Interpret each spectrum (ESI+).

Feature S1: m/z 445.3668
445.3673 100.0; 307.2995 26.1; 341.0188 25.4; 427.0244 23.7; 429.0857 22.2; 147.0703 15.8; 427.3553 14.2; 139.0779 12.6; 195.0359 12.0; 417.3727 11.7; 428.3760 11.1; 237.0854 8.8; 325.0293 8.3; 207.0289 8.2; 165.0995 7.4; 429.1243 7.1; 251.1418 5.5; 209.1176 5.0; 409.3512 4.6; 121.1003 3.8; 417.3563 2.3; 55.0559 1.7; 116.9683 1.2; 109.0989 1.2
Ion formula probably C29H49O3+. Eluted at 537 s.

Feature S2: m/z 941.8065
941.7957 100.0 C55H110N2O7P+ (precursor); 184.0727 18.4 C5H15NO4P+; 685.5656 3.8 C39H78N2O5P+; 881.6389 1.3; 661.4645 1.1; 934.6110 0.9; 657.5431 0.8; 184.0932 0.7
Tentatively CCCCCCCCCCCCC=CC(OC(=O)CCCCCCCCCCCCCCC)C(COP(=O)([O-])OCC[N+](C)(C)C)NC(=O)CCCCCCCCCCCCCCCC or a related isomer (C55H109N2O7P, [M+H]+). Likely class: Sphingolipids. A better scan would help confirm this. Eluted at 542 s.

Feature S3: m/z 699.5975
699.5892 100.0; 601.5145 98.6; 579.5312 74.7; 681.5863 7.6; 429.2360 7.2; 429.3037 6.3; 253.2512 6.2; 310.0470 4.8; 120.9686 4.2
Likely inorganic or metal-containing ion. Eluted at 543 s.

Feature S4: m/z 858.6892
195.0361 100.0; 184.0732 46.1 C5H15NO4P+; 116.9687 7.9; 775.5458 4.5; 853.7292 4.0; 646.6510 3.7; 763.5029 3.6; 856.0317 3.0
A weak lead: PC 41:1, C49H96NO8P, [M+H]+. A better scan would help confirm this. Eluted at 543 s.

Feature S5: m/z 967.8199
967.8150 100.0 C57H112N2O7P+ (precursor); 184.0732 16.4 C5H15NO4P+; 685.5598 4.2; 882.7394 1.3; 964.7484 1.2; 683.5419 1.0; 964.6740 0.9; 907.6918 0.8; 907.5878 0.7; 907.6227 0.7; 195.0357 0.6
Ion formula probably C57H112N2O7P+. Eluted at 547 s.

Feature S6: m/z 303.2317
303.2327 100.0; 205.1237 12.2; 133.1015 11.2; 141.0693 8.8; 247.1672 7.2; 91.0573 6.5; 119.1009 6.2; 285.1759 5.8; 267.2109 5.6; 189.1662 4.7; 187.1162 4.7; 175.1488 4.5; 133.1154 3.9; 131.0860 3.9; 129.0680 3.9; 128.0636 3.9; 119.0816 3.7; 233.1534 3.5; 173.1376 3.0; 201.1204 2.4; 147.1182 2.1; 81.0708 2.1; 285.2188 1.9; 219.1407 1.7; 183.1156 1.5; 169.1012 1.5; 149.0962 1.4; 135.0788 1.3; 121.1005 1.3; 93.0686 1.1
Composition C20H31O2+; not identified further. Eluted at 552 s.

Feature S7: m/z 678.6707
660.6646 100.0 C44H86NO2+ loss of H2O; 264.2682 34.0 C18H34N+; 678.6740 19.6 C44H88NO3+ (precursor); 642.6553 16.8 C44H84NO+ loss of 2 H2O; 292.3011 9.7 C20H38N+; 282.2791 5.7 C18H36NO+
A weak lead: Cer 44:1;O2, C44H87NO3, [M+H]+. Eluted at 557 s.

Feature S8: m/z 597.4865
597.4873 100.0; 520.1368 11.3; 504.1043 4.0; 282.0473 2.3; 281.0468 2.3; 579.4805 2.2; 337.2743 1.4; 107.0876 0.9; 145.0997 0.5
Ion formula probably C39H65O4+. A better scan would help confirm this. Eluted at 562 s.

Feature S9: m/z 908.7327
908.7325 100.0 C57H98NO7+ (precursor); 597.4877 43.5 C39H65O4+; 599.5010 17.6 C39H67O4+; 891.7054 16.7 C57H95O7+ loss of NH3; 601.5179 9.8 C39H69O4+; 573.4860 5.3 C37H65O4+; 587.4633 3.0; 714.6649 2.3; 613.4843 2.2 C39H65O5+; 611.4630 1.9; 311.2592 1.7; 873.6967 1.7; 595.4688 1.4; 623.5030 1.3
Ion C57H98NO7+, likely [M+NH4]+ of C57H94O7; structure open. Likely class: Glycerolipids. Eluted at 564 s.

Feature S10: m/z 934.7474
934.7522 100.0 C59H100NO7+ (precursor); 623.5030 41.1 C41H67O4+; 917.7246 12.5 C59H97O7+ loss of NH3; 625.5173 11.1 C41H69O4+; 599.5011 4.8 C39H67O4+; 589.4852 2.7; 339.2880 2.5 C21H39O3+; 613.4896 2.0; 661.4908 1.6; 899.7149 1.6; 649.5287 1.4
Ion C59H100NO7+, likely [M+NH4]+ of C59H96O7; structure open. Likely class: Glycerolipids. Eluted at 574 s.

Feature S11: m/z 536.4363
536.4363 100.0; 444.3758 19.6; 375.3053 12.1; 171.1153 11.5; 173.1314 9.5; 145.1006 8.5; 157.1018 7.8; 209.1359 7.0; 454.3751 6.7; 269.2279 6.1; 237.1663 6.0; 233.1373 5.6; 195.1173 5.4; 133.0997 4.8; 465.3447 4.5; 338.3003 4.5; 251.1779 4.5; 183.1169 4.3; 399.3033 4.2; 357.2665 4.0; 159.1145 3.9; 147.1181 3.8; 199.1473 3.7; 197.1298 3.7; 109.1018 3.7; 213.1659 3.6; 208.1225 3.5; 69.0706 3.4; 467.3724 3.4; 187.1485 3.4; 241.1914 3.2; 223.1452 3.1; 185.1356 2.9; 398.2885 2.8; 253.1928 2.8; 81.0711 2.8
By mass alone: 157.1018 C12H13+, 145.1006 C11H13+, 109.1018 C8H13+, 69.0706 C5H9+. Eluted at 575 s.

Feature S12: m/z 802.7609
802.7614 100.0 C52H100NO4+ (precursor); 784.7539 60.0 C52H98NO3+ loss of H2O; 601.5184 29.6; 522.5240 24.2 C34H68NO2+; 547.4700 18.4 C35H63O4+; 520.5092 14.9 C34H66NO2+; 505.4243 11.3 C32H57O4+; 502.4982 11.2 C34H64NO+; 184.0727 10.5 C9H12O4+•; 264.2702 9.1; 519.4429 8.1 C33H59O4+; 540.5412 7.8; 503.4106 7.4; 493.4242 6.8 C31H57O4+; 573.4832 6.5; 546.5211 5.6; 573.5057 5.2; 538.5201 4.6 C34H68NO3+; 561.4850 4.5 C36H65O4+; 284.2948 4.2 C18H38NO+; 545.4516 4.0; 587.5034 3.8; 517.4259 3.5; 800.2474 3.4; 504.5193 3.1; 785.6578 2.9; 575.4918 2.5; 564.5460 2.4; 263.2357 2.2; 521.5444 2.0; 784.5906 1.9
Ion C52H100NO4+, likely [M+H]+ of C52H99NO4; structure open. A better scan would help confirm this. Eluted at 575 s.
Chance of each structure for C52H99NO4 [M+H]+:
- CCCCCCCCC=CCCCCCCCC(=O)OCC(NC(=O)CCCCCCCCCCCCCCC)C(O)C=CCCCCCCCCCCCCC, p=0.23
- CCCCCCCCC=CCCCCCCCC(=O)NC(COC(=O)CCCCCCCCCCCCCCC)C(O)C=CCCCCCCCCCCCCC, p=0.04
- something else, p=0.73

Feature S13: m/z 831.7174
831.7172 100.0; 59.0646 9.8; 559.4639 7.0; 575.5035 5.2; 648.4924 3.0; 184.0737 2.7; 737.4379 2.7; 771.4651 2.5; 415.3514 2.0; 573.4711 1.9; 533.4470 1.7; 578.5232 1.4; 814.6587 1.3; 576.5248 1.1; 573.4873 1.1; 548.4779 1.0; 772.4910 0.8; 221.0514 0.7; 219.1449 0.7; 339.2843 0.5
Ion formula probably C51H95N2O6+. This ion alone may not settle the call. Eluted at 578 s.

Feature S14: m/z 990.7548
990.7560 100.0 C65H100NO6+ (precursor); 796.6539 51.0; 645.4852 7.3 C43H65O4+; 909.5203 7.3; 797.0497 5.9; 795.6624 5.9 C55H87O3+; 973.7429 5.4; 795.6301 4.4 C54H83O4+; 930.7303 4.2 C63H96NO4+ loss of C2H4O2; 894.5187 4.2; 671.5363 3.6 C46H71O3+; 796.7006 2.6; 603.0244 2.6; 972.6031 2.2; 883.5706 2.1; 671.5034 1.8; 157.0989 1.7
Ion formula probably C65H100NO6+. Eluted at 579 s.

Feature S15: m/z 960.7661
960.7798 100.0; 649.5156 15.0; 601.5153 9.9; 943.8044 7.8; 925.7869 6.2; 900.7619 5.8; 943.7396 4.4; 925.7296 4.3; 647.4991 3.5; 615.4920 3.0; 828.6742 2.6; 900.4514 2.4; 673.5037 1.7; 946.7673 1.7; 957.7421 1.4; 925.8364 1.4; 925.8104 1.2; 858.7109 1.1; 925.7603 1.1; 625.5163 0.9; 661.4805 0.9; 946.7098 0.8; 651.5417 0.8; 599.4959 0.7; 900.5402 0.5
Neutral losses: NH3 to 943.7396, H2O + NH3 to 925.7296. Eluted at 582 s.

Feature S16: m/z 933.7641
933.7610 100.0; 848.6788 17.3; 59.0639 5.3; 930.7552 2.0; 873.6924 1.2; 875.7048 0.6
Ion formula probably C59H101N2O6+. This ion alone may not settle the call. Eluted at 584 s.

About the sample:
Study organism: Homo sapiens/Rattus norvegicus
Sample: method: QTOF positive mode
Title: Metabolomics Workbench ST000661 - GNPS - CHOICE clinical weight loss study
